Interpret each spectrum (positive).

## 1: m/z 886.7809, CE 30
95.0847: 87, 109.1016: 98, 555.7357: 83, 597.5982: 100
Ion formula probably C54H105NNaO6+. This ion alone may not settle the call. Estimated probability 0.68. RT 20.4 min.
Peak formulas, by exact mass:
- 95.0847 C7H11+
- 109.1016 C8H13+

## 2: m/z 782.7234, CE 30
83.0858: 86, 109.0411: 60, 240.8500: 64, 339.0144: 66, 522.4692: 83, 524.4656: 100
Ion formula probably C48H96NO6+. RT 20.4 min.

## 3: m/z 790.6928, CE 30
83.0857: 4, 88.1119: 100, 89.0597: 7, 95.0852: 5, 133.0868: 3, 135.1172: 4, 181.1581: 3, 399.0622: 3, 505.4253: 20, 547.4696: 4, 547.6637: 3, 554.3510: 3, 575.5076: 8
Ion formula probably C49H92NO6+. Likely class: Glycerolipids. Estimated probability 0.81. RT 20.4 min.
Peak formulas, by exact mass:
- 83.0857 C6H11+
- 95.0852 C7H11+
- 135.1172 C10H15+
- 505.4253 C32H57O4+

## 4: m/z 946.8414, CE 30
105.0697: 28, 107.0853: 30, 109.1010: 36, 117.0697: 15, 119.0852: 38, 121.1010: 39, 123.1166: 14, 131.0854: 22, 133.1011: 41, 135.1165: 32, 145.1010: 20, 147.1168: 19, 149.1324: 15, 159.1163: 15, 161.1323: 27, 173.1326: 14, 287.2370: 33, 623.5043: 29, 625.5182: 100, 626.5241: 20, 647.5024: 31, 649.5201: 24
Low-mass fragments fit 173.1326 C13H17+, 161.1323 C12H17+, 159.1163 C12H15+, 149.1324 C11H17+, 147.1168 C11H15+, 145.1010 C11H13+, 135.1165 C10H15+, 133.1011 C10H13+, 131.0854 C10H11+, 123.1166 C9H15+, 121.1010 C9H13+, 119.0852 C9H11+, 117.0697 C9H9+, 109.1010 C8H13+, 107.0853 C8H11+, 105.0697 C8H9+. No confident formula. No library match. The spectrum may be mixed. RT 20.4 min.

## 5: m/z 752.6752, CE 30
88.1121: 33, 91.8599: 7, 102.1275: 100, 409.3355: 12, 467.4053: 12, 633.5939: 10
Ion formula probably C46H90NO6+. Likely class: Glycerolipids. Estimated probability 0.86. The spectrum may be mixed. RT 20.4 min.

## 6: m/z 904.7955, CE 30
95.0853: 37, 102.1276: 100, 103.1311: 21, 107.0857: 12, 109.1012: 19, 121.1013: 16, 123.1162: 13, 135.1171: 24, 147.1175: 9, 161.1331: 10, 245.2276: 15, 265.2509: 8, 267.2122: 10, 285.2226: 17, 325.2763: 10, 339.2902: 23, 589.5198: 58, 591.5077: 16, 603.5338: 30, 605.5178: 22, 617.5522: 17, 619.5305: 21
The ion is C56H106NO7+. Likely class: Glycerolipids. A better scan would help confirm this. Estimated probability 0.94. RT 20.4 min.
Peak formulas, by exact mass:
- 95.0853 C7H11+
- 107.0857 C8H11+
- 109.1012 C8H13+
- 121.1013 C9H13+
- 123.1162 C9H15+
- 135.1171 C10H15+
- 147.1175 C11H15+
- 161.1331 C12H17+
- 325.2763 C23H35N+•
- 589.5198 C38H69O4+
- 603.5338 C39H71O4+

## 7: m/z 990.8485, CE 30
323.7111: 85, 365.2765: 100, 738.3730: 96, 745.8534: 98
Ion formula probably C64H112NO6+. RT 20.4 min.

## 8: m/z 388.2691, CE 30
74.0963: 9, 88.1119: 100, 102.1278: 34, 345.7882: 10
Ion formula probably C20H38NO6+. A better scan would help confirm this. Estimated probability 0.79. RT 20.4 min.
Peak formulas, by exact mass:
- 74.0963 C4H12N+
- 88.1119 C5H14N+
- 102.1278 C6H16N+

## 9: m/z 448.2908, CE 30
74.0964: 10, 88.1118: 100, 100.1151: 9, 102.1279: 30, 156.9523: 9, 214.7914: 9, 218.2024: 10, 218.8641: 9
Low-mass fragments fit 102.1279 C6H16N+, 88.1118 C5H14N+, 74.0964 C4H12N+. Tentative formulas, best first: C22H42NO8+ (score 0.54, explains 64%). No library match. The spectrum may be mixed. RT 20.4 min.

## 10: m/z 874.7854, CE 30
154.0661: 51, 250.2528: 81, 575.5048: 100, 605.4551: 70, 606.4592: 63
The ion is C55H104NO6+. RT 20.5 min.

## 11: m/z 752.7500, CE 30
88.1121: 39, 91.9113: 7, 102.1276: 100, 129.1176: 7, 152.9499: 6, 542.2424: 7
Ion formula probably C48H98NO4+. A better scan would help confirm this. Estimated probability 0.70. RT 20.5 min.

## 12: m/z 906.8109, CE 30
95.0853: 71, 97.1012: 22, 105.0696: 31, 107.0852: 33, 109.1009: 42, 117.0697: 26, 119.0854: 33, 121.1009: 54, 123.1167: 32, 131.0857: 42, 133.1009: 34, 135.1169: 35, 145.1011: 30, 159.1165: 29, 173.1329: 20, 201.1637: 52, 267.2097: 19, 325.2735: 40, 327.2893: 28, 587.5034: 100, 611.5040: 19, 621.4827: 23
Ion formula probably C56H108NO7+. This ion alone may not settle the call. Estimated probability 0.66. The spectrum may be mixed. RT 20.5 min.
Peak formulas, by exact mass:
- 95.0853 C7H11+
- 97.1012 C7H13+
- 105.0696 C8H9+
- 107.0852 C8H11+
- 109.1009 C8H13+
- 117.0697 C9H9+
- 119.0854 C9H11+
- 121.1009 C9H13+
- 123.1167 C9H15+
- 131.0857 C10H11+
- 133.1009 C10H13+
- 135.1169 C10H15+
- 145.1011 C11H13+
- 159.1165 C12H15+
- 173.1329 C13H17+
- 201.1637 C15H21+
- 267.2097 C20H27+
- 325.2735 C20H37O3+
- 327.2893 C20H39O3+

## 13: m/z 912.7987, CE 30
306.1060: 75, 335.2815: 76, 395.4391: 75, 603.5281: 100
Ion formula probably C58H106NO6+. A better scan would help confirm this. RT 20.5 min.

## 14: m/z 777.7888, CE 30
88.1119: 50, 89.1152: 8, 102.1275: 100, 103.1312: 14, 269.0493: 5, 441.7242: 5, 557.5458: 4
Low-mass fragments fit 102.1275 C6H16N+, 88.1119 C5H14N+. No confident formula. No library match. RT 20.5 min.

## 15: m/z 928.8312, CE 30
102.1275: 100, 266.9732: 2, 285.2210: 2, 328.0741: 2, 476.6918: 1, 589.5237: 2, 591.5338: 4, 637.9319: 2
Ion formula probably C59H110NO6+. Estimated probability 0.65. RT 20.5 min.
Peak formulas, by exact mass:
- 591.5338 C38H71O4+

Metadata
Organism: Caenorhabditis elegans
Acquired on: Thermo Orbitrap ID-X Tribrid
Sample metadata: genotype: wild type; medium: NGM plates with OP50, 51 mM NaCl; time: day 1 adult; material: whole worms (day 1 adults); method: positive mode lipidomics, C18; sample source: C.Elegans tissue
Data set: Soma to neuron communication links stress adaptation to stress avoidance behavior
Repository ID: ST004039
